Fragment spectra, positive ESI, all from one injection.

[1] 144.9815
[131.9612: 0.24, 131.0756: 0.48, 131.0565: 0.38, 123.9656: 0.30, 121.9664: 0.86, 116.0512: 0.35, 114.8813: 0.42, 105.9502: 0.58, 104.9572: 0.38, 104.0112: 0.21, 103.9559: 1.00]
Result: Likely inorganic or metal-containing ion. This scan alone may not settle the call. Retention 530 s.

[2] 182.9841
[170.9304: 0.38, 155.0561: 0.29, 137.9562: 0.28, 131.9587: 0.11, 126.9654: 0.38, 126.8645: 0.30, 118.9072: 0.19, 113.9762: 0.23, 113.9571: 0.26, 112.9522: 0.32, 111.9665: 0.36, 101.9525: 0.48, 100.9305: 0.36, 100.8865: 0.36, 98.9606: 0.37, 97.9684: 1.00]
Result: Likely inorganic or metal-containing ion. This scan alone may not settle the call. Retention 577 s.

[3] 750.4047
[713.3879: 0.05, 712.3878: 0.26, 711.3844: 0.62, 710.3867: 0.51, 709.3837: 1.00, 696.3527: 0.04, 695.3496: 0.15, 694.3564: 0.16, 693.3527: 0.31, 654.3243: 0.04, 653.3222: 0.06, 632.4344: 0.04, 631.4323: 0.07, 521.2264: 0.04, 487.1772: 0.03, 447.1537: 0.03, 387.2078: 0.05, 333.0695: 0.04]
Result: Ranked ion formulas (unconfirmed): C39H60NO13+, score 0.22. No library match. Retention 538 s.

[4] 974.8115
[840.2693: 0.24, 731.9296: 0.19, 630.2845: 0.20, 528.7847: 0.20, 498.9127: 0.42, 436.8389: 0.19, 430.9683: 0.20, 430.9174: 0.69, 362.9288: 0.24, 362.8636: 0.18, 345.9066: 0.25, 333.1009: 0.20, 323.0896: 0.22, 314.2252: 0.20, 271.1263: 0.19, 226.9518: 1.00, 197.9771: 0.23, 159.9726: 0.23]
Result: Ion formula probably C63H108NO6+. Much of the strong signal is not assigned to this ion. Retention 550 s.

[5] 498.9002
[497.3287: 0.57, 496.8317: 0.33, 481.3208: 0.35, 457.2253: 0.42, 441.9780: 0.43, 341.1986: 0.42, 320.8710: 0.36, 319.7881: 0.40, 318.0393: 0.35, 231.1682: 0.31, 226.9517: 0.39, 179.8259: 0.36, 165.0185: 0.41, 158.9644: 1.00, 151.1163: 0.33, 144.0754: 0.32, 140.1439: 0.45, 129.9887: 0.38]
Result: By mass alone: 144.0754 C5H10N3O2+, 140.1439 C9H18N+. Formula: undetermined. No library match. Retention 533 s.

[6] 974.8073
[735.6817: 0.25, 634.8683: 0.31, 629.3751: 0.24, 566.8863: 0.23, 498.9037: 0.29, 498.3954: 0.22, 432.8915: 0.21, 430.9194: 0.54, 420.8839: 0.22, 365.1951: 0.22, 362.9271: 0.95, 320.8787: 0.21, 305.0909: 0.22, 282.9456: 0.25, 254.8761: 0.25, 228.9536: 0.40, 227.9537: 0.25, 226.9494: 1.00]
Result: Ion formula probably C63H108NO6+. This scan alone may not settle the call. Much of the strong signal is not assigned to this ion. Retention 549 s.

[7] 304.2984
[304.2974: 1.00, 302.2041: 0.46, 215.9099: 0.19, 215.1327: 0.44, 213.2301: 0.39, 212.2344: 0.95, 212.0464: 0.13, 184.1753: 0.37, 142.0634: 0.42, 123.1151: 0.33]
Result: Ion formula probably C21H38N+. Much of the strong signal is not assigned to this ion. Retention 527 s.

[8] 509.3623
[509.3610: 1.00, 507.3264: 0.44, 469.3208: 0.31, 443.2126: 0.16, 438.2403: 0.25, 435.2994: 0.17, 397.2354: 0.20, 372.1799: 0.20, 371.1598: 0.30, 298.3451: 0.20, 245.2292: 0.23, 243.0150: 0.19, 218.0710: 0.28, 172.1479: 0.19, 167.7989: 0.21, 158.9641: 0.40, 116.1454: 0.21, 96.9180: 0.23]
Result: By mass alone: 116.1454 C7H18N+. Formula: undetermined. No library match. Retention 536 s.

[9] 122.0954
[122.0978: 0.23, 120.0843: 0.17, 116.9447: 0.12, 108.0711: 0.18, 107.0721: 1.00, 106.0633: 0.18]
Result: C8H12N+; most likely C8H11N as [M+H]+. No structure assigned. This scan alone may not settle the call. Retention 542 s.
Structure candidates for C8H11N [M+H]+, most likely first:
- N,N-Dimethylaniline, CN(C)c1ccccc1 (32%)
- 2,4,6-Trimethylpyridine, Cc1cc(C)nc(C)c1 (10%)
- not listed (58%)

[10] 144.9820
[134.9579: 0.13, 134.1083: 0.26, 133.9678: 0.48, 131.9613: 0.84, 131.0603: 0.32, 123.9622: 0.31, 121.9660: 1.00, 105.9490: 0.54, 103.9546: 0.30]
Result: Likely inorganic or metal-containing ion. Retention 546 s.

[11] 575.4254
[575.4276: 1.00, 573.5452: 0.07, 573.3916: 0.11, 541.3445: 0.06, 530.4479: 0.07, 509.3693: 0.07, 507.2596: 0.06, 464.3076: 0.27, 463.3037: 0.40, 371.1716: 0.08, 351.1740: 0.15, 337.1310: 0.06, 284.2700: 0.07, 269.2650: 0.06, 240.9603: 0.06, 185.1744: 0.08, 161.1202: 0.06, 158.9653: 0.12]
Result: Formula: undetermined. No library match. Retention 537 s.

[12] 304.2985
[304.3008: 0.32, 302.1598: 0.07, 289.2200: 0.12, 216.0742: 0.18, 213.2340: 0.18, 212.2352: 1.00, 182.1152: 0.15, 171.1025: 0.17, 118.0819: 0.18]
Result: Ion formula C21H38N+; adduct and structure open. This scan alone may not settle the call. Retention 530 s.

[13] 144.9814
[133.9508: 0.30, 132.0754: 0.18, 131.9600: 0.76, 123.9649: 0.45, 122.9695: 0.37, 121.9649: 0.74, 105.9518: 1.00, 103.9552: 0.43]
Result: Likely inorganic or metal-containing ion. Retention 547 s.

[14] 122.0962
[122.0954: 0.45 "C8H12N+ (precursor)", 120.0793: 0.20, 119.8733: 0.26, 108.0736: 0.24, 107.0735: 1.00, 106.9551: 0.28, 106.0639: 0.74 "C7H8N+ (loss of CH4)"]
Result: Tentatively N,N-Dimethylaniline, CN(C)c1ccccc1 (C8H11N, [M+H]+). Likely class: Pyridines and derivatives. Retention 539 s.
Structure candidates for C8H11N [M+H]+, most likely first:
- N,N-Dimethylaniline, CN(C)c1ccccc1 (58%)
- 2,4,6-Trimethylpyridine, Cc1cc(C)nc(C)c1 (5%)
- not listed (37%)

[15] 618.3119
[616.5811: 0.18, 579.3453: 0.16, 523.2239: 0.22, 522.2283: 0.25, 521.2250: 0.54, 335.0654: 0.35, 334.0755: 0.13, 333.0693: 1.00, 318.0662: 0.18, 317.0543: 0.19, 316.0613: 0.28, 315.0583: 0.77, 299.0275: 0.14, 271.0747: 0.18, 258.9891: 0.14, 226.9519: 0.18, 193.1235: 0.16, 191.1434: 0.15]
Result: Ranked ion formulas (unconfirmed): C29H48NO13+, score 0.20. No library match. Retention 546 s.

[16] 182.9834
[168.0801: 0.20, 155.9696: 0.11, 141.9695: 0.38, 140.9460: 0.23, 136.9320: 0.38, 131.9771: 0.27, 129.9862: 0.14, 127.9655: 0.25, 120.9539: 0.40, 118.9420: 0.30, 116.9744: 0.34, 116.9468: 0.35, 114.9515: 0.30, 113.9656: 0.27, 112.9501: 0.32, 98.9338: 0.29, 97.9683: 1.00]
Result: Likely inorganic or metal-containing ion. This scan alone may not settle the call. Retention 572 s.

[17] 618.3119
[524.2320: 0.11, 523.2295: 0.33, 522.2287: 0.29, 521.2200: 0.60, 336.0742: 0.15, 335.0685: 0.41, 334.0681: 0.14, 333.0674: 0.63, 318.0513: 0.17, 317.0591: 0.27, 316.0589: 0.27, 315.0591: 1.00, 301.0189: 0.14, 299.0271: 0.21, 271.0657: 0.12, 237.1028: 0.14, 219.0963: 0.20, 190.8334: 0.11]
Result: Ranked ion formulas (unconfirmed): C29H48NO13+, score 0.18. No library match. Retention 548 s.

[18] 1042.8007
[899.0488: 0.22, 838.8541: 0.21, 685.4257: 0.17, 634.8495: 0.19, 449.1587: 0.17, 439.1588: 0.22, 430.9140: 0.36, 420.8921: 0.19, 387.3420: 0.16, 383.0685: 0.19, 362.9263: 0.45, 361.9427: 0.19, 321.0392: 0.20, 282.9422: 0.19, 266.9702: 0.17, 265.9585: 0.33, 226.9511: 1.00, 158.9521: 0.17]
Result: Ion formula probably C64H109NNaO8+. This ion alone may not settle the call. Much of the strong signal is not assigned to this ion. Retention 549 s.

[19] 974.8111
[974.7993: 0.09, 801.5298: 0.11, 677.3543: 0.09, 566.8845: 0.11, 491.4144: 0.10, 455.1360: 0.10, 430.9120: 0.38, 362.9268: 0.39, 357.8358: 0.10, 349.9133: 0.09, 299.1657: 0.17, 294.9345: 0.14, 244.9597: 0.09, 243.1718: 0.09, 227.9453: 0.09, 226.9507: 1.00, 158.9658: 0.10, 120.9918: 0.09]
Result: Ion formula probably C63H108NO6+. This scan alone may not settle the call. Much of the strong signal is not assigned to this ion. Retention 545 s.

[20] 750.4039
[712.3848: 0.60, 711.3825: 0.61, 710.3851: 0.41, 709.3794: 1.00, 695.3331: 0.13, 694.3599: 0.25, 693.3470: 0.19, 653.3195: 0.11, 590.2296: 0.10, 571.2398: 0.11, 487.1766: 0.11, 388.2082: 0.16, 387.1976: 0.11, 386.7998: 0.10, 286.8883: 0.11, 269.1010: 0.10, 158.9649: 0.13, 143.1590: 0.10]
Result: Ranked ion formulas (unconfirmed): C39H60NO13+, score 0.20. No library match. Retention 557 s.

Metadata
Acquired on: maXis
Method: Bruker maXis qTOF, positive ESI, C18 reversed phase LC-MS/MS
Material: natural product library compound MLS001140934
Run type: standard
Study: NIH Natural Products Library
Repository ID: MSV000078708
